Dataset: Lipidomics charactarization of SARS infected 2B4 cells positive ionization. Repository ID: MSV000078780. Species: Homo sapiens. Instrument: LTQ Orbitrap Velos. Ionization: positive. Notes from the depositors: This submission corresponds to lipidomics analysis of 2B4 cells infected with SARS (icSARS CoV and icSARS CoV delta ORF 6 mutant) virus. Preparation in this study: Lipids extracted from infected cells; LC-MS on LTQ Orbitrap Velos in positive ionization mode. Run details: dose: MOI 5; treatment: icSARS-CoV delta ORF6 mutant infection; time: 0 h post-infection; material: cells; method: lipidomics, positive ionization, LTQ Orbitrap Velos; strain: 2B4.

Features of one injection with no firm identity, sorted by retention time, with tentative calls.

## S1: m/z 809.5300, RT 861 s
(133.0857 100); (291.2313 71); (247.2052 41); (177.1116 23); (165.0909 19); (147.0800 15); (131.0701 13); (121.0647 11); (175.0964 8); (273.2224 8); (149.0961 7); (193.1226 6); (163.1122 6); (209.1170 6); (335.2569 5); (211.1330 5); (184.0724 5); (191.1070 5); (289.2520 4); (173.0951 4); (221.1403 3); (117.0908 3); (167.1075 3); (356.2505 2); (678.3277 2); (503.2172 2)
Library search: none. Formula: undetermined. By mass alone: 163.1122 C11H15O+, 149.0961 C10H13O+, 131.0701 C6H11O3+, 121.0647 C8H9O+.

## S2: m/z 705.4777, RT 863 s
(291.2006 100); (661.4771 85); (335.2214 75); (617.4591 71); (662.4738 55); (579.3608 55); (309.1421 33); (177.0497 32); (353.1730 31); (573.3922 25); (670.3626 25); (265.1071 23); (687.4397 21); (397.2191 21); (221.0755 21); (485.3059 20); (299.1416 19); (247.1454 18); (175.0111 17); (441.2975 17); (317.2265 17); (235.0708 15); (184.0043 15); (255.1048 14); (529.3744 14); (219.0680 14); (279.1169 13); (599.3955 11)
Best ion formula, uncertain: C37H69O12+. A better scan would help confirm this. Some main peaks are unassigned, so the spectrum may be mixed.

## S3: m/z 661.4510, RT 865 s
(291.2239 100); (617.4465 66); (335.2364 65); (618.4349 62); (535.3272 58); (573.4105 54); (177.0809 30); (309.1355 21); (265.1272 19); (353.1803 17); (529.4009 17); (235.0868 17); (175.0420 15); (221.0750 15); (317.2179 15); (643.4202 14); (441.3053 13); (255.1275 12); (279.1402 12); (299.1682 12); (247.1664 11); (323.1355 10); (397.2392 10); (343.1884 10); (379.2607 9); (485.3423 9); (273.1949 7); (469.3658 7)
Best ion formula, uncertain: C35H65O11+. A better scan would help confirm this. Some main peaks are unassigned, so the spectrum may be mixed.

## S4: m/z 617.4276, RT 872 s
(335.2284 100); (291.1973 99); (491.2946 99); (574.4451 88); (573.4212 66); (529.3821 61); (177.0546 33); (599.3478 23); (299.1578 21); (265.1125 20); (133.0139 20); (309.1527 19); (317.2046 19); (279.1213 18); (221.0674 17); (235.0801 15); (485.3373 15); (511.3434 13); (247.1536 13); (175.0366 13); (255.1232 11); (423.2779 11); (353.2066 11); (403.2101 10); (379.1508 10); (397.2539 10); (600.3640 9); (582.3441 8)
The ion is C33H61O10+. A better scan would help confirm this. Some main peaks are unassigned, so the spectrum may be mixed.

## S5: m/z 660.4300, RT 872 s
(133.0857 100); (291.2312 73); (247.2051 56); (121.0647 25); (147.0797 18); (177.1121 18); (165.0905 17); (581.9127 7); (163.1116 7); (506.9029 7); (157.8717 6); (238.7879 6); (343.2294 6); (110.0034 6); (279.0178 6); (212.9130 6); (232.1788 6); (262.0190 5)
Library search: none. Formula candidates: C34H62NO11+, score 0.72. If C34H62NO11+: assigned ions: 291.2312 C19H31O2+, 262.0190 C8H8NO9+, 247.2051 C17H27O+, 177.1121 C8H17O4+, 165.0905 C10H13O2+, 163.1116 C11H15O+, 147.0797 C10H11O+, 133.0857 C6H13O3+, 121.0647 C8H9O+.

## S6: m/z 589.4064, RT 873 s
(133.0857 100) (C6H13O3+); (291.2314 66) (C19H31O2+); (247.2051 57) (C17H27O+); (165.0909 55) (C10H13O2+); (121.0647 53) (C8H9O+); (147.0801 22) (C10H11O+); (177.1120 19) (C8H17O4+); (209.1167 17) (C12H17O3+); (403.2321 7) (C20H35O8+); (149.0956 6) (C10H13O+); (273.2216 5) (C19H29O+); (245.1893 5) (C17H25O+); (163.1120 4) (C11H15O+); (191.1064 4) (C12H15O2+); (135.0801 4) (C9H11O+); (131.0703 4); (290.2223 4); (315.1818 3); (289.2169 3); (119.0850 3); (125.1327 3); (211.1304 3); (246.1926 3); (132.0646 3); (359.2080 3); (136.8571 2); (235.1336 2); (551.4911 2)
Best ion formula, uncertain: C30H57N2O9+. A better scan would help confirm this.

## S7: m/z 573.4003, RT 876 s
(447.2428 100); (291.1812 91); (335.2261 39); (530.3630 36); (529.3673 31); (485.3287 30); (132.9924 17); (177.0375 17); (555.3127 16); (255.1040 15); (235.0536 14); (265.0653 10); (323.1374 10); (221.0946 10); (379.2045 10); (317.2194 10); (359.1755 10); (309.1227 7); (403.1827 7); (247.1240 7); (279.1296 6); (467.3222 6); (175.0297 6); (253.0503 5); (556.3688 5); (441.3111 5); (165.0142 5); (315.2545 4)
Best ion formula, uncertain: C31H57O9+. A better scan would help confirm this. Some main peaks are unassigned, so the spectrum may be mixed.

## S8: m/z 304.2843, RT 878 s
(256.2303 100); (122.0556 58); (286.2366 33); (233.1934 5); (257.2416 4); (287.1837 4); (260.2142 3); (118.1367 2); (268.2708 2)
Best ion formula, uncertain: C17H38NO3+. A better scan would help confirm this. Some main peaks are unassigned, so the spectrum may be mixed.

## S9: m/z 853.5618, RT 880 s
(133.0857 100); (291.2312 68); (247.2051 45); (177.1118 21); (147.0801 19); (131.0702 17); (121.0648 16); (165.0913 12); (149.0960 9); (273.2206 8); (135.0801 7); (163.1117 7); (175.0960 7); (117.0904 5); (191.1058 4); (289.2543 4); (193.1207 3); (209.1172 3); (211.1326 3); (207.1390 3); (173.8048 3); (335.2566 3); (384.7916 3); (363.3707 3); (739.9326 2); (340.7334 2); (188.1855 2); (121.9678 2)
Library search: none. Formula: undetermined. By mass alone: 165.0913 C10H13O2+, 163.1117 C11H15O+, 149.0960 C10H13O+, 131.0702 C6H11O3+, 121.0648 C8H9O+.

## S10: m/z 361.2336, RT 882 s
(361.2341 100) (precursor); (261.1456 95) (C14H22NaO3+); (343.2236 11) (C20H32NaO3+ loss of H2O); (331.2236 4) (C19H32NaO3+ loss of CH2O); (333.2393 4); (101.0596 3); (315.2288 3); (233.1505 3)
Best ion formula, uncertain: C20H34NaO4+. Another ion of the same compound would help confirm this.

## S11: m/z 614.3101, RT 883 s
(285.1482 100) (C18H21O3+); (135.0803 97) (C9H11O+); (133.0647 53) (C9H9O+); (173.0960 50) (C12H13O+); (597.2848 28) (C37H41O7+ loss of NH3); (219.1014 21) (C13H15O3+); (325.1796 15) (C21H25O3+); (419.2210 11) (C27H31O4+); (267.1375 8) (C18H19O2+); (313.1435 7) (C19H21O4+); (417.2043 5) (C27H29O4+); (457.2373 5) (C30H33O4+); (191.1066 5) (C12H15O2+); (179.0703 3); (353.1736 3); (105.0698 3); (107.0490 2)
[M+NH4]+ of C37H40O7; a weak lead is CC(C)(c1ccc(OCC(O)COc2ccc(Cc3ccc(OCC4CO4)cc3)cc2)cc1)c1ccc(OCC2CO2)cc1 or something close to it.

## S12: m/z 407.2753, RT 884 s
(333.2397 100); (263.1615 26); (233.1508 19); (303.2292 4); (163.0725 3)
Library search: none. Formula candidates: C22H40NaO5+, score 0.11.

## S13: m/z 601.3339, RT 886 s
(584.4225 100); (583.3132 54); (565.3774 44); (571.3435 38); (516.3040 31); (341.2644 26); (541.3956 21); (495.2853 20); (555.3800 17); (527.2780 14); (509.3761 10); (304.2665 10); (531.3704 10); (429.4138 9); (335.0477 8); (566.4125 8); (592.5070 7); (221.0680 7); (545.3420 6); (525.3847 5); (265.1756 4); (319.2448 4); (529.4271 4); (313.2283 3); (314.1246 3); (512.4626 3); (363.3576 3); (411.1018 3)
The ion is C27H54O12P+. A better scan would help confirm this. Some main peaks are unassigned, so the spectrum may be mixed.

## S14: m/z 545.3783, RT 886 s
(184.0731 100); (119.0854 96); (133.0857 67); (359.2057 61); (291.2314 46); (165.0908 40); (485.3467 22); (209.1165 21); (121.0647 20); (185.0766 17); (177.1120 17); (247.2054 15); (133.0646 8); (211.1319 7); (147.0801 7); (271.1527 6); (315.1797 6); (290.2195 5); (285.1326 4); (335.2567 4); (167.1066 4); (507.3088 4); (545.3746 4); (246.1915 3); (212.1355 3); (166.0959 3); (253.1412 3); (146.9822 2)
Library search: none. Formula: undetermined. By mass alone: 121.0647 C8H9O+, 119.0854 C9H11+.

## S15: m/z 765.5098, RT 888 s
(133.0858 100) (C6H13O3+); (291.2317 71) (C19H31O2+); (247.2055 43) (C17H27O+); (177.1121 22) (C8H17O4+); (165.0910 15) (C10H13O2+); (131.0703 13) (C6H11O3+); (147.0804 13) (C10H11O+); (121.0649 12) (C8H9O+); (273.2215 8) (C19H29O+); (149.0960 7) (C10H13O+); (175.0965 7) (C8H15O4+); (209.1169 7) (C12H17O3+); (191.1068 6) (C12H15O2+); (289.2526 6) (C20H33O+); (335.2581 5) (C21H35O3+); (193.1221 5) (C12H17O2+); (317.2480 4); (163.1115 4); (211.1327 4); (235.1326 3); (117.0909 3); (221.1394 3); (132.0657 3); (167.1066 2); (135.0806 2)
Best ion formula, uncertain: C38H73N2O13+.

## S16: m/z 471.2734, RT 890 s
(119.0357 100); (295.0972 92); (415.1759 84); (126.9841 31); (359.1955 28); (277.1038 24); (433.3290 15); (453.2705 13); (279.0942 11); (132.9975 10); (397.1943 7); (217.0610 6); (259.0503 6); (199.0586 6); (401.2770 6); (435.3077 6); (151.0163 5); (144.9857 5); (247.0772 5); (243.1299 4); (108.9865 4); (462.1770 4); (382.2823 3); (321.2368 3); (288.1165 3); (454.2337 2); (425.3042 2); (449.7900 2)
Best ion formula, uncertain: C28H39O6+. A better scan would help confirm this. Some main peaks are unassigned, so the spectrum may be mixed.

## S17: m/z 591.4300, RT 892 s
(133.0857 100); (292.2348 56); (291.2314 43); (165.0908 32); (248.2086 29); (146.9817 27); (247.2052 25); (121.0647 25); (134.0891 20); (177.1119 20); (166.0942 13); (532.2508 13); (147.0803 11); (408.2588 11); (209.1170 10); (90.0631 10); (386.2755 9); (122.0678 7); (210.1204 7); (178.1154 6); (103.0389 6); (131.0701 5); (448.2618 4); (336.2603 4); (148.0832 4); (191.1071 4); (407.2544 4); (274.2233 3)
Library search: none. Formula candidates: C29H59N4O8+, score 0.18. By mass alone: 133.0857 C6H13O3+, 131.0701 C6H11O3+, 121.0647 C8H9O+, 103.0389 C4H7O3+. Often a marker: 133.0857 (polyethylene glycol unit); isomers are possible.

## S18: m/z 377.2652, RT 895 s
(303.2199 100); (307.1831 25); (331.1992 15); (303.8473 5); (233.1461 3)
Best ion formula, uncertain: C21H38NaO4+. A better scan would help confirm this. Some main peaks are unassigned, so the spectrum may be mixed.

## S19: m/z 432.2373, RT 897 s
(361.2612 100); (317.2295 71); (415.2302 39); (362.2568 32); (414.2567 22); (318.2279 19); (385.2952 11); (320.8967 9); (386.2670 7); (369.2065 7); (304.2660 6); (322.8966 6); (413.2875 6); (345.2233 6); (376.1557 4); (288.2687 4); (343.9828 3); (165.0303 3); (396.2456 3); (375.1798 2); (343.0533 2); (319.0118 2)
Best ion formula, uncertain: C24H34NO6+. A better scan would help confirm this. Some main peaks are unassigned, so the spectrum may be mixed.
